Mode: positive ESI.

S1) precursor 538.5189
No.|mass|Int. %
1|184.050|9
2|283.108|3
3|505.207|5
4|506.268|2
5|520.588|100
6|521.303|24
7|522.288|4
Tentative composition C34H68NO3+. A better scan would help confirm this. Much of the strong signal is not assigned to this ion. Retention time: 57.5 min.

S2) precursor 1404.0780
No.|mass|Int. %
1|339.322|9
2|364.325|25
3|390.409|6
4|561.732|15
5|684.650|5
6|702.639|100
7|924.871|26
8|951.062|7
Tentative composition C78H153N2O14P2+. Another ion of the same compound would help confirm this. Much of the strong signal is not assigned to this ion. Retention time: 59.0 min.

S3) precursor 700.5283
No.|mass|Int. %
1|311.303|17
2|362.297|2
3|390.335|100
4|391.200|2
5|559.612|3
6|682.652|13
Tentative composition C39H75NO7P+. A better scan would help confirm this. Retention time: 56.6 min.

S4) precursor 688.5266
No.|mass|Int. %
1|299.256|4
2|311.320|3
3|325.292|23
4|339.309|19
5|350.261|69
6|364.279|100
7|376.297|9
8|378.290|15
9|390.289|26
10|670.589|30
The ion is C38H75NO7P+. A better scan would help confirm this. Retention time: 57.8 min.

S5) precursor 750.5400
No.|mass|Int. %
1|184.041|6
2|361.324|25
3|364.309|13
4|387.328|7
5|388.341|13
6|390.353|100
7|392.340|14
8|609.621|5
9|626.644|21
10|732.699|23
The ion is C43H77NO7P+. A better scan would help confirm this. Retention time: 58.3 min.

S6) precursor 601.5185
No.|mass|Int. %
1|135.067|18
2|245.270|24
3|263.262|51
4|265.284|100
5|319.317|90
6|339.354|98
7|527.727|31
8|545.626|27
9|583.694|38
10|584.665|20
Tentative composition C39H69O4+. A better scan would help confirm this. Retention time: 55.9 min.

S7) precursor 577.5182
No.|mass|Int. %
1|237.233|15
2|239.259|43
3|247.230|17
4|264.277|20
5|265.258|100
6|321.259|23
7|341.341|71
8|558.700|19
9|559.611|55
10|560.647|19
Tentative composition C37H69O4+. Retention time: 58.4 min.

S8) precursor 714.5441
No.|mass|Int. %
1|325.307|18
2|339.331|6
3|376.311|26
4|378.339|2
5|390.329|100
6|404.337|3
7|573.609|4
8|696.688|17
The ion is C40H77NO7P+. Likely class: Glycerophospholipids. A better scan would help confirm this. Confidence 0.98. Retention time: 58.0 min.

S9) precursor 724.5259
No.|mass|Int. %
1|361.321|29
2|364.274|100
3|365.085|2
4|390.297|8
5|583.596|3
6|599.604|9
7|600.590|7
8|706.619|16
The ion is C41H75NO7P+. Likely class: Glycerophospholipids. A better scan would help confirm this. Confidence 0.98. Retention time: 57.3 min.

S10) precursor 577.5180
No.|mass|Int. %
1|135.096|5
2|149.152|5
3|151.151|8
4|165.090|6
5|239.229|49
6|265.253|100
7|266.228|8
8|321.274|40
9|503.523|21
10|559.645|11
Tentative composition C37H69O4+. Retention time: 57.3 min.

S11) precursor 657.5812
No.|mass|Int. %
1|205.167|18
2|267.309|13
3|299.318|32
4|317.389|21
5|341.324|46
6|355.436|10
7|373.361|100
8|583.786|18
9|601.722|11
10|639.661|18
The ion is C43H77O4+. A better scan would help confirm this. Retention time: 56.0 min.

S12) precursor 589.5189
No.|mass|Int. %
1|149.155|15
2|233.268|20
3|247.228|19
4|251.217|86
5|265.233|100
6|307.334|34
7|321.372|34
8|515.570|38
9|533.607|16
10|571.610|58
The ion is C38H69O4+. A better scan would help confirm this. Retention time: 56.7 min.

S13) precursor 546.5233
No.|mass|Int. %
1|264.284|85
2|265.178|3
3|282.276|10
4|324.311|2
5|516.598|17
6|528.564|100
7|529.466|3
The ion is C36H68NO2+. A better scan would help confirm this. Much of the strong signal is not assigned to this ion. Retention time: 57.6 min.

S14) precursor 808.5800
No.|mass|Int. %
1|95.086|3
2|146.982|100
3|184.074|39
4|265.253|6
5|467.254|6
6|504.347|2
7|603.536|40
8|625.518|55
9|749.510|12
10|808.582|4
Mass differences fit C3H9N to 749.510. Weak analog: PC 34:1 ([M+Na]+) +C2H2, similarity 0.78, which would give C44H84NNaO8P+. Retention time: 57.3 min.

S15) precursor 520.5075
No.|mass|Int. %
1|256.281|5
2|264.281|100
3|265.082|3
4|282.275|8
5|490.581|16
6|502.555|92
The ion is C34H66NO2+. A better scan would help confirm this. Much of the strong signal is not assigned to this ion. Retention time: 57.0 min.

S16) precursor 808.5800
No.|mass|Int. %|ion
1|95.086|3|
2|109.101|2|
3|146.982|100|C2H5NaO4P+
4|184.073|12|
5|265.253|5|C18H33O+
6|467.253|6|C23H41NaO6P+
7|603.536|41|
8|625.518|59|
9|749.509|11|C41H75NaO8P+ (loss of C3H9N)
10|808.583|3|C44H84NNaO8P+ (precursor)
Tentatively the lipid PC 36:2 (C44H84NO8P, [M+Na]+). A better scan would help confirm this. Confidence 0.58. Retention time: 58.3 min.

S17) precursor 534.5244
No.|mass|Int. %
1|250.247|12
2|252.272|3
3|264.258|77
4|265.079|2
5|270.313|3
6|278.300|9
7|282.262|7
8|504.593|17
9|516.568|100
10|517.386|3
The ion is C35H68NO2+. A better scan would help confirm this. Much of the strong signal is not assigned to this ion. Retention time: 58.6 min.

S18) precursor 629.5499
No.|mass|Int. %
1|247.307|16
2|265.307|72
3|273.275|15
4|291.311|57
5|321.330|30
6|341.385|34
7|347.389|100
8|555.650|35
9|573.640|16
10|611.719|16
Tentative composition C41H73O4+. Retention time: 58.4 min.

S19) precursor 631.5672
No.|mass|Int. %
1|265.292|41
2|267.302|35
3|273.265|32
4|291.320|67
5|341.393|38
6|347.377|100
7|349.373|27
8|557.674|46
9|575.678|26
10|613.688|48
Tentative composition C41H75O4+. A better scan would help confirm this. Retention time: 56.6 min.

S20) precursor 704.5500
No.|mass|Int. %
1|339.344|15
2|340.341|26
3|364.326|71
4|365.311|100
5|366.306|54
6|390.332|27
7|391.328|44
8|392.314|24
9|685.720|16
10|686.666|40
Tentative composition C39H77NO7P+. The selected precursor is its M+2 isotope peak. Retention time: 58.9 min.

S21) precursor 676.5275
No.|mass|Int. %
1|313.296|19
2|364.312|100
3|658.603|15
Tentatively the lipid PE O-32:1 (C37H74NO7P, [M+H]+). Confidence 0.61. Retention time: 58.6 min.

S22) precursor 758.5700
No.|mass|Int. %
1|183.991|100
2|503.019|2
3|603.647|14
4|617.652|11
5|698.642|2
Tentative composition C42H81NO8P+. A better scan would help confirm this. Retention time: 58.1 min.

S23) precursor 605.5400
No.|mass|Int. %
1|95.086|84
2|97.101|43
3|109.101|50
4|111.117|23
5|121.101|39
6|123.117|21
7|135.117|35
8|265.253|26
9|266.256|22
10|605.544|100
Formula candidates: C41H69N2O+ (68% of fragment height). The first would be C41H68N2O as [M+H]+. Assuming C41H69N2O+: fragment formulas: 265.253 C18H33O+, 135.117 C10H15+, 123.117 C9H15+, 121.101 C9H13+, 111.117 C8H15+, 109.101 C8H13+, 97.101 C7H13+, 95.086 C7H11+. Retention time: 57.7 min.

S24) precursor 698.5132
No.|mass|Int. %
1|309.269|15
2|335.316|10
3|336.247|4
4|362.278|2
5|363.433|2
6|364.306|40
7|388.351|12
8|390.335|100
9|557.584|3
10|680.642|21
The ion is C39H73NO7P+. A better scan would help confirm this. Retention time: 56.0 min.

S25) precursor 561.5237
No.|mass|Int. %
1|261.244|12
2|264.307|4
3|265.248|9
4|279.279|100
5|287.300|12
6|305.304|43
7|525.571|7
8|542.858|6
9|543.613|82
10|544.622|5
Tentative composition C37H69O3+. A better scan would help confirm this. Much of the strong signal is not assigned to this ion. Retention time: 58.9 min.

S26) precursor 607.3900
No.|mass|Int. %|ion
1|95.086|8|C7H11+
2|97.101|4|
3|109.101|5|C8H13+
4|121.101|2|
5|123.117|3|
6|135.117|3|
7|383.140|6|C22H24O4P+
8|439.204|32|C26H32O4P+ (loss of C12H24)
9|495.266|100|C30H40O4P+ (loss of C8H16)
10|551.329|14|C34H48O4P+ (loss of C4H8)
Ion C38H56O4P+, likely [M+H]+ of C38H55O4P; structure open. Confidence 0.80. Retention time: 56.7 min.
Possible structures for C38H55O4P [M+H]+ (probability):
  15% CC(C)(C)c1ccc(OP(=O)(Oc2ccc(C(C)(C)C)cc2C(C)(C)C)Oc2ccc(C(C)(C)C)cc2C(C)(C)C)cc1 (in silico)
  6% (2-tert-butylphenyl) bis(2,4-ditert-butylphenyl) phosphate, CC(C)(C)c1ccc(OP(=O)(Oc2ccccc2C(C)(C)C)Oc2ccc(C(C)(C)C)cc2C(C)(C)C)c(C(C)(C)C)c1
  79% none of these

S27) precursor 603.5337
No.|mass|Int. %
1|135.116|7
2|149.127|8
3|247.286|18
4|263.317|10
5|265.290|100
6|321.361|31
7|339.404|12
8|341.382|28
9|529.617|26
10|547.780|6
Tentative composition C39H71O4+. Retention time: 58.5 min.

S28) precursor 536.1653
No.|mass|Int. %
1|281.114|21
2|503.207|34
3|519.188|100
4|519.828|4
Likely siloxane background ion. A better scan would help confirm this. Confidence 0.93. Retention time: 56.7 min.

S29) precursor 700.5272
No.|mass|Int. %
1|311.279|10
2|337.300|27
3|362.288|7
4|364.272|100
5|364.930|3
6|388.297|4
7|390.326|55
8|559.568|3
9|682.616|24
The ion is C39H75NO7P+. Likely class: Glycerophospholipids. A better scan would help confirm this. Confidence 0.97. Retention time: 57.6 min.

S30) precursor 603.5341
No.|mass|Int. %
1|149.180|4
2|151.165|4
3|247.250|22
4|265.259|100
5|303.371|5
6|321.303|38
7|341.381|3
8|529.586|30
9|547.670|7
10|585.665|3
Tentative composition C39H71O4+. A better scan would help confirm this. Much of the strong signal is not assigned to this ion. Retention time: 57.5 min.

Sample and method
Sample origin: Homo sapiens
Acquired on: LTQ Orbitrap Velos
Time: 12 h
Method: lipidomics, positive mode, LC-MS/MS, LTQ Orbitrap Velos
Material: primary human airway epithelial cells
Treatment: icMERS-CoV infection
Extract: MPLEx chloroform/methanol, lipid phase
Title: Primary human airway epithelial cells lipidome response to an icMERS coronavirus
